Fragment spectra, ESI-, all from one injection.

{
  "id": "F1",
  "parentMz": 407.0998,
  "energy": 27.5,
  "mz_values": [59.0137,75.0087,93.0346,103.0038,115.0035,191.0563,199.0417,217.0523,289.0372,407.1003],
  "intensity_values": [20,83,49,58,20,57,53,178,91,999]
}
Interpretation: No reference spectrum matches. No formula scored well. Fragments with one fitting formula: 115.0035 C4H3O4-, 103.0038 C3H3O4-, 93.0346 C6H5O-, 75.0087 C2H3O3-, 59.0137 C2H3O2-.

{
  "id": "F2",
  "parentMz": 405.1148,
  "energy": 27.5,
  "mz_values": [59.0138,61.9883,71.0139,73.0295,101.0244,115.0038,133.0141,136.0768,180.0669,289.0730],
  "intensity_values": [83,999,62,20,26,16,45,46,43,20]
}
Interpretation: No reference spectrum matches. Candidate ion formulas, none certain: C15H21N2O11- (score 0.80, explains 94%). Assuming C15H21N2O11-: fragment formulas: 180.0669 C9H10NO3-, 136.0768 C8H10NO-, 133.0141 C4H5O5-, 71.0139 C3H3O2-, 59.0138 C2H3O2-.

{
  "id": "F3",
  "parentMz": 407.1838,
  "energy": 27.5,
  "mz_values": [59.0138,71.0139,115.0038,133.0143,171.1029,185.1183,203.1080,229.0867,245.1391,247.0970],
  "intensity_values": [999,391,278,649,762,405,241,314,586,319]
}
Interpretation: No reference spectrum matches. No formula scored well. Fragments with one fitting formula: 171.1029 C9H15O3-, 115.0038 C4H3O4-, 71.0139 C3H3O2-, 59.0138 C2H3O2-.

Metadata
Species named by the depositors: Adiantum capillus-veneris
MS platform: Q Exactive
Title: Reference metabolome of Adiantum capillus-veneris, several tissues, redundant spectra removed
